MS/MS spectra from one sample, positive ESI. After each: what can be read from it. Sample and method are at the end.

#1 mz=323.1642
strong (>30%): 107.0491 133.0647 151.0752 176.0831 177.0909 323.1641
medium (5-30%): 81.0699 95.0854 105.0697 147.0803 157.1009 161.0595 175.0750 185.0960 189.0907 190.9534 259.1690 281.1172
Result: Tentative formulas, best first: C21H23O3+ (score 0.90, explains 94%). Assuming C21H23O3+: assigned ions: 281.1172 C18H17O3+, 189.0907 C12H13O2+, 185.0960 C13H13O+, 177.0909 C11H13O2+, 175.0750 C11H11O2+, 161.0595 C10H9O2+, 157.1009 C12H13+, 151.0752 C9H11O2+, 147.0803 C10H11O+, 133.0647 C9H9O+, 107.0491 C7H7O+, 105.0697 C8H9+, 95.0854 C7H11+, 81.0699 C6H9+. RT = 5.7 min

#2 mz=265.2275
strong (>30%): 265.2269 [C16H29N2O+ precursor]
medium (5-30%): 67.0545 [C5H7+] 81.0699 [C6H9+] 86.0965 [C5H12N+] 93.0699 [C7H9+] 95.0855 [C7H11+] 107.0854 [C8H11+] 109.1013 [C8H13+] 136.1119 [C9H14N+] 138.1275 [C9H16N+] 206.1902 [C14H24N+ loss of C2H5NO] 223.2166 [C14H27N2+ loss of C2H2O]
weak (<5%): 69.0701 [C5H9+] 121.1011 [C9H13+] 123.1165 [C9H15+] 128.1067 [C7H14NO+] 135.1167 [C10H15+] 209.1318
Result: Best ion formula, uncertain: C16H29N2O+. RT = 5.7 min

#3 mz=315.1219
strong (>30%): 149.0597 [C9H9O2+]
medium (5-30%): 95.0856 [C7H11+] 105.0335 [C7H5O+] 107.0855 [C8H11+] 119.0851 [C9H11+] 121.1008 [C9H13+] 145.1009 [C11H13+] 159.1172 [C12H15+] 173.1321
weak (<5%): 105.0700 [C8H9+] 133.1010 [C10H13+]
Result: [M+H]+ of C18H18O5; a weak lead is Diethylene glycol dibenzoate, O=C(OCCOCCOC(=O)c1ccccc1)c1ccccc1 or something close to it. RT = 5.8 min.
Structure candidates for C18H18O5 [M+H]+, most likely first: 44% Diethylene glycol dibenzoate, O=C(OCCOCCOC(=O)c1ccccc1)c1ccccc1 | 56% none of these

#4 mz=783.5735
strong (>30%): 357.2783 [C24H37O2+]
medium (5-30%): 81.0701 [C6H9+] 109.1008 [C8H13+] 121.1010 [C9H13+] 147.1166 [C11H15+] 161.1319 [C12H17+] 175.1477 [C13H19+] 195.1381 [C12H19O2+] 213.1627 [C16H21+] 215.1785 [C16H23+] 221.1538 [C14H21O2+] 247.1689 [C16H23O2+] 321.2583 [C24H33+] 337.2528 [C24H33O+] 338.2567 339.2664 355.2628 [C24H35O2+] 373.2727 [C24H37O3+]
Result: Best ion formula, uncertain: C48H79O8+. RT = 5.8 min.
Structure candidates for C48H78O8 [M+H]+, most likely first: 8% CC(CCC(=O)O)C1CCC2C3C(O)CC4CC(OC(=O)CCC(C)C5CCC6C7C(O)CC8CC(O)CCC8(C)C7CC(O)C56C)CCC4(C)C3CCC12C | 3% CC(CCC(=O)OC1CCC2(C)C(C1)CC(O)C1C2CC(O)C2(C)C(C(C)CCC(=O)O)CCC12)C1CCC2C3CCC4CC(O)CCC4(C)C3CC(O)C12C | 89% none of these

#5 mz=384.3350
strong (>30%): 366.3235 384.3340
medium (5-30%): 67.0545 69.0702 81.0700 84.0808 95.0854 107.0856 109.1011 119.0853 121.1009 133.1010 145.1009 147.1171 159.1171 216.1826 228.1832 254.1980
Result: Losses from the precursor: H2O to 366.3235. By mass alone: 159.1171 C12H15+, 147.1171 C11H15+, 145.1009 C11H13+, 133.1010 C10H13+, 121.1009 C9H13+, 119.0853 C9H11+, 109.1011 C8H13+, 107.0856 C8H11+, 95.0854 C7H11+, 84.0808 C5H10N+, 81.0700 C6H9+, 69.0702 C5H9+, 67.0545 C5H7+. RT = 5.9 min

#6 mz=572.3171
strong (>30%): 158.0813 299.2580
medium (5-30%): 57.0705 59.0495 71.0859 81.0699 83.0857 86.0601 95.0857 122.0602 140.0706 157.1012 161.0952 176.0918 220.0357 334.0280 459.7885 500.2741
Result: Tentative formulas, best first: C27H46N3O10+ (score 0.51, explains 82%). If right, neutral C27H45N3O10, [M+H]+. Assuming C27H46N3O10+: fragment formulas: 500.2741 C27H38N3O6+, 299.2580 C18H35O3+, 220.0357 C9H6N3O4+, 176.0918 C7H14NO4+, 161.0952 C11H13O+, 158.0813 C7H12NO3+, 157.1012 C12H13+, 140.0706 C7H10NO2+, 122.0602 C7H8NO+, 95.0857 C7H11+, 86.0601 C4H8NO+, 83.0857 C6H11+, 81.0699 C6H9+, 71.0859 C5H11+, 59.0495 C3H7O+, 57.0705 C4H9+. RT = 5.9 min

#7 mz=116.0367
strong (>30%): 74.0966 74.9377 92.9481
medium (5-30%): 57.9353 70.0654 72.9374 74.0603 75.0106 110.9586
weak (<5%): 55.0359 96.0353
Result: No confident match or formula. RT = 5.9 min

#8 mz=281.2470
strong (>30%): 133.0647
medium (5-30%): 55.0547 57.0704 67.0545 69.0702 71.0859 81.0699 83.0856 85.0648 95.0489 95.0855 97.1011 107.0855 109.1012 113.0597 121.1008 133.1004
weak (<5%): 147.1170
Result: Composition C18H33O2+; not identified further. RT = 5.9 min

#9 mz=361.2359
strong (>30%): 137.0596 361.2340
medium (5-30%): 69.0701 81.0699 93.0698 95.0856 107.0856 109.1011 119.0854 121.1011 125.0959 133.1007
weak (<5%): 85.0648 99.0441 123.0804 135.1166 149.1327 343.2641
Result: By mass alone: 149.1327 C11H17+, 137.0596 C8H9O2+, 135.1166 C10H15+, 133.1007 C10H13+, 125.0959 C8H13O+, 123.0804 C8H11O+, 121.1011 C9H13+, 119.0854 C9H11+, 109.1011 C8H13+, 107.0856 C8H11+, 99.0441 C5H7O2+, 95.0856 C7H11+, 93.0698 C7H9+, 85.0648 C5H9O+, 81.0699 C6H9+, 69.0701 C5H9+. Tentative formulas, best first: C17H34ClN4O2+ (score 0.11, explains 96%). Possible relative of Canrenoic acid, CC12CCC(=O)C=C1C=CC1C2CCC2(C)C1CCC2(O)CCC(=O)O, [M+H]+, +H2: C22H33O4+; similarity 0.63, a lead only. RT = 6.0 min

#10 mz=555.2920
strong (>30%): 98.9841 [H4O4P+] 155.0102 [C3H8O5P+] 313.2734 [C19H37O3+]
medium (5-30%): 57.0703 [C4H9+] 67.0545 [C5H7+] 69.0702 [C5H9+] 71.0858 [C5H11+] 81.0699 [C6H9+] 83.0857 [C6H11+] 85.1013 [C6H13+] 95.0854 [C7H11+] 97.1013 [C7H13+] 109.0283 [C6H5O2+] 109.1011 [C8H13+] 239.2365 [C16H31O+]
weak (<5%): 123.1165 [C9H15+]
Result: Likely the lipid LPI 16:0 (C25H49O12P, [M+H-H2O]+). RT = 6.0 min

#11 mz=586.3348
strong (>30%): 158.0812 [C7H12NO3+] 313.2734 [C19H37O3+]
medium (5-30%): 57.0703 [C4H9+] 71.0858 [C5H11+] 85.1012 [C6H13+] 86.0602 [C4H8NO+] 89.0596 [C4H9O2+] 95.0855 [C7H11+] 122.0600 [C7H8NO+] 140.0705 [C7H10NO2+] 176.0916 [C7H14NO4+] 220.0366 [C7H11NO5P+] 514.2964 532.3006
weak (<5%): 81.0700 [C6H9+] 276.0645
Result: Likely formula C26H52NO11P ([M+H]+, ion C26H53NO11P+). RT = 6.1 min

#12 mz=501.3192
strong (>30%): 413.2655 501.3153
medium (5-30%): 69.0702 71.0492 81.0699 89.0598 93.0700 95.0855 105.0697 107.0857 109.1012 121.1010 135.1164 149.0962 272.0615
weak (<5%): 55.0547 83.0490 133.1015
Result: By mass alone: 149.0962 C10H13O+, 135.1164 C10H15+, 133.1015 C10H13+, 121.1010 C9H13+, 109.1012 C8H13+, 107.0857 C8H11+, 105.0697 C8H9+, 95.0855 C7H11+, 93.0700 C7H9+, 89.0598 C4H9O2+, 83.0490 C5H7O+, 81.0699 C6H9+, 71.0492 C4H7O+, 69.0702 C5H9+, 55.0547 C4H7+. RT = 6.3 min

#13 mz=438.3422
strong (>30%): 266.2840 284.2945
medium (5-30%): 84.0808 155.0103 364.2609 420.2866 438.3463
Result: Best ion formula, uncertain: C22H48NO7+. The call may need more than this one scan. RT = 6.4 min

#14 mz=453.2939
strong (>30%): 89.0597 145.1221 [C8H17O2+] 155.0701 [C8H11O3+] 156.0735 163.1327 [C8H19O3+] 164.1361 318.1990 453.2921 [C22H42N2NaO6+ precursor]
medium (5-30%): 57.0703 [C4H9+] 90.0630 107.0702 [C4H11O3+] 111.0440 [C6H7O2+] 146.1255 157.0858 [C8H13O3+] 173.0806 [C8H13O4+] 217.1068 [C10H17O5+] 218.1103 256.1621
Result: Likely formula C22H42N2O6 ([M+Na]+, ion C22H42N2NaO6+). This scan alone may not settle the call. RT = 6.4 min.
Structure candidates for C22H42N2O6 [M+Na]+, most likely first: 7% N-3-hydroxy-13-methyl-hexadecanoyl glycyl-serine, CC(C)CCCCCCCCCCCC(O)CC(=O)NCC(=O)NC(CO)C(=O)O | 3% CCCCCCCCCCCCCCCC(=O)NC(CO)C(=O)NC(CO)C(=O)O (in silico) | 90% none of these

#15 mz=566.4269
strong (>30%): 86.0964 [C5H12N+] 199.1802 [C11H23N2O+] 227.1752 [C12H23N2O2+] 340.2591 [C18H34N3O3+]
medium (5-30%): 154.1587 [C10H20N+] 267.2426 [C16H31N2O+] 295.2380 [C17H31N2O2+] 408.3215 [C23H42N3O3+] 425.3482 [C23H45N4O3+] 453.3435 [C24H45N4O4+]
Result: [M+H]+ of C30H55N5O5; a weak lead is Viscumamide, CCC(C)C1NC(=O)C(CC(C)C)NC(=O)C(C(C)CC)NC(=O)C(CC(C)C)NC(=O)C(CC(C)C)NC1=O or something close to it. Likely class: Carboxylic acids and derivatives. RT = 6.4 min.
Structure candidates for C30H55N5O5 [M+H]+, most likely first: 19% CC(C)CC1NC(=O)C(CC(C)C)NC(=O)C(CC(C)C)NC(=O)C(CC(C)C)NC(=O)C(CC(C)C)NC1=O | 13% Viscumamide, CCC(C)C1NC(=O)C(CC(C)C)NC(=O)C(C(C)CC)NC(=O)C(CC(C)C)NC(=O)C(CC(C)C)NC1=O | 7% Clavatustide C, CCC(C)C1NC(=O)C(CC(C)C)NC(=O)C(CC(C)C)NC(=O)C(CC(C)C)NC(=O)C(C(C)CC)NC1=O | 7% Cyclo-(L-Ile-Leu-Leu-Leu-Leu), CCC(C)C1NC(=O)C(CC(C)C)NC(=O)C(CC(C)C)NC(=O)C(CC(C)C)NC(=O)C(CC(C)C)NC1=O | 54% none of these

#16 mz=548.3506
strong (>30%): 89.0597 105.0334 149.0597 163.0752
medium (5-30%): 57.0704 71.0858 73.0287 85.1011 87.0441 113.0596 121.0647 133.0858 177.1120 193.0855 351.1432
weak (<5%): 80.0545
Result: By mass alone: 133.0858 C6H13O3+, 121.0647 C8H9O+, 113.0596 C6H9O2+, 89.0597 C4H9O2+, 87.0441 C4H7O2+, 85.1011 C6H13+, 73.0287 C3H5O2+, 71.0858 C5H11+. Often a marker: 133.0858 (polyethylene glycol unit), 89.0597 (polyethylene glycol unit); isomers are possible. RT = 6.5 min

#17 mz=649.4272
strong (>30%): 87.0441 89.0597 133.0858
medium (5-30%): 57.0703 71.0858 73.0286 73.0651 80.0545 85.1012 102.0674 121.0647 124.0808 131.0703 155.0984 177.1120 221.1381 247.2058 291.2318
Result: By mass alone: 133.0858 C6H13O3+, 131.0703 C6H11O3+, 121.0647 C8H9O+, 89.0597 C4H9O2+, 87.0441 C4H7O2+, 85.1012 C6H13+, 73.0651 C4H9O+, 73.0286 C3H5O2+, 71.0858 C5H11+, 57.0703 C4H9+. Often a marker: 133.0858 (polyethylene glycol unit), 89.0597 (polyethylene glycol unit); isomers are possible. Tentative formulas, best first: C32H61N2O11+ (score 0.19, explains 86%); C35H62NaO9+ (score 0.11, explains 86%). RT = 6.5 min

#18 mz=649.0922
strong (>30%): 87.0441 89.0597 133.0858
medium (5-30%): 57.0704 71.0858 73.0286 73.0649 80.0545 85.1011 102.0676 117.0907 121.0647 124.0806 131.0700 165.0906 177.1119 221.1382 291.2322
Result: By mass alone: 133.0858 C6H13O3+, 131.0700 C6H11O3+, 121.0647 C8H9O+, 117.0907 C6H13O2+, 89.0597 C4H9O2+, 87.0441 C4H7O2+, 85.1011 C6H13+, 73.0649 C4H9O+, 73.0286 C3H5O2+, 71.0858 C5H11+. Often a marker: 133.0858 (polyethylene glycol unit), 89.0597 (polyethylene glycol unit); isomers are possible. Tentative formulas, best first: C21H31O19P2+ (score 0.22, explains 87%). RT = 6.5 min

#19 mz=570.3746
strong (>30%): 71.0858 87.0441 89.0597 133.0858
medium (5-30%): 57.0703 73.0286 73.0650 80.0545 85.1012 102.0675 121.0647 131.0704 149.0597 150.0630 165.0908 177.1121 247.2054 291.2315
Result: Tentative formulas, best first: C29H52N3O8+ (score 0.71, explains 93%); C27H57NO9P+ (score 0.08, explains 89%). If right, neutral C29H51N3O8, [M+H]+. Assuming C29H52N3O8+: fragments: 291.2315 C19H31O2+, 247.2054 C17H27O+, 165.0908 C10H13O2+, 149.0597 C9H9O2+, 131.0704 C6H11O3+, 121.0647 C8H9O+, 87.0441 C4H7O2+, 85.1012 C6H13+, 73.0650 C4H9O+, 73.0286 C3H5O2+, 71.0858 C5H11+, 57.0703 C4H9+. RT = 6.5 min

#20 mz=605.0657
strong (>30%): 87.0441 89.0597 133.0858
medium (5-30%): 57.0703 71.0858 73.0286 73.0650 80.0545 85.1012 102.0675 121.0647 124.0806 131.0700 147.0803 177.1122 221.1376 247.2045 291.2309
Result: By mass alone: 133.0858 C6H13O3+, 131.0700 C6H11O3+, 121.0647 C8H9O+, 89.0597 C4H9O2+, 87.0441 C4H7O2+, 85.1012 C6H13+, 73.0650 C4H9O+, 73.0286 C3H5O2+, 71.0858 C5H11+. Often a marker: 133.0858 (polyethylene glycol unit), 89.0597 (polyethylene glycol unit); isomers are possible. RT = 6.5 min

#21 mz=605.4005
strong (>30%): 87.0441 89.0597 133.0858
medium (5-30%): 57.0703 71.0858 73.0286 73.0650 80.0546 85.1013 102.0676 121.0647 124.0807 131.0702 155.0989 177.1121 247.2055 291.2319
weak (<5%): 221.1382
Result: By mass alone: 133.0858 C6H13O3+, 131.0702 C6H11O3+, 121.0647 C8H9O+, 89.0597 C4H9O2+, 87.0441 C4H7O2+, 85.1013 C6H13+, 73.0650 C4H9O+, 73.0286 C3H5O2+, 71.0858 C5H11+, 57.0703 C4H9+. Often a marker: 133.0858 (polyethylene glycol unit), 89.0597 (polyethylene glycol unit); isomers are possible. Tentative formulas, best first: C30H57N2O10+ (score 0.50, explains 89%). RT = 6.5 min

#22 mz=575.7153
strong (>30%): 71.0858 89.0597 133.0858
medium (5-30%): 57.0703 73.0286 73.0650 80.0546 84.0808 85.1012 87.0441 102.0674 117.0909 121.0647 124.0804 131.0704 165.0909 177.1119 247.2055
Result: By mass alone: 165.0909 C10H13O2+, 133.0858 C6H13O3+, 131.0704 C6H11O3+, 121.0647 C8H9O+, 117.0909 C6H13O2+, 89.0597 C4H9O2+, 87.0441 C4H7O2+, 85.1012 C6H13+, 84.0808 C5H10N+, 73.0650 C4H9O+, 73.0286 C3H5O2+, 71.0858 C5H11+. Often a marker: 133.0858 (polyethylene glycol unit), 89.0597 (polyethylene glycol unit); isomers are possible. RT = 6.5 min

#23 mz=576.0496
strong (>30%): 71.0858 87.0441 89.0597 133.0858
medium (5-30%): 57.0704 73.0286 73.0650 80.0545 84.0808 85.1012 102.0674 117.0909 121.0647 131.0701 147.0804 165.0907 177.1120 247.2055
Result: By mass alone: 133.0858 C6H13O3+, 131.0701 C6H11O3+, 121.0647 C8H9O+, 117.0909 C6H13O2+, 89.0597 C4H9O2+, 87.0441 C4H7O2+, 85.1012 C6H13+, 84.0808 C5H10N+, 73.0650 C4H9O+, 73.0286 C3H5O2+, 71.0858 C5H11+. Often a marker: 133.0858 (polyethylene glycol unit), 89.0597 (polyethylene glycol unit); isomers are possible. RT = 6.5 min

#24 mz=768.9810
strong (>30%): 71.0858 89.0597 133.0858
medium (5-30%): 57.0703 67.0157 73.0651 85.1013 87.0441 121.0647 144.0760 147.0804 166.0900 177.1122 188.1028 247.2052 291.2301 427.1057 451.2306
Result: By mass alone: 133.0858 C6H13O3+, 121.0647 C8H9O+, 89.0597 C4H9O2+, 87.0441 C4H7O2+, 85.1013 C6H13+, 73.0651 C4H9O+, 71.0858 C5H11+, 57.0703 C4H9+. Often a marker: 133.0858 (polyethylene glycol unit), 89.0597 (polyethylene glycol unit); isomers are possible. RT = 6.6 min

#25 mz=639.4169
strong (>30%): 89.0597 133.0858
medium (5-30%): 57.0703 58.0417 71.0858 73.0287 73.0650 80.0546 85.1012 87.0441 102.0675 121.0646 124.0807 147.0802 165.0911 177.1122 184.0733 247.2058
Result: By mass alone: 165.0911 C10H13O2+, 133.0858 C6H13O3+, 121.0646 C8H9O+, 89.0597 C4H9O2+, 87.0441 C4H7O2+, 85.1012 C6H13+, 73.0650 C4H9O+, 73.0287 C3H5O2+, 71.0858 C5H11+, 57.0703 C4H9+. Often a marker: 133.0858 (polyethylene glycol unit), 89.0597 (polyethylene glycol unit); isomers are possible. RT = 6.7 min

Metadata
Source given for the study: environmental samples
Acquired on: Q Exactive
Study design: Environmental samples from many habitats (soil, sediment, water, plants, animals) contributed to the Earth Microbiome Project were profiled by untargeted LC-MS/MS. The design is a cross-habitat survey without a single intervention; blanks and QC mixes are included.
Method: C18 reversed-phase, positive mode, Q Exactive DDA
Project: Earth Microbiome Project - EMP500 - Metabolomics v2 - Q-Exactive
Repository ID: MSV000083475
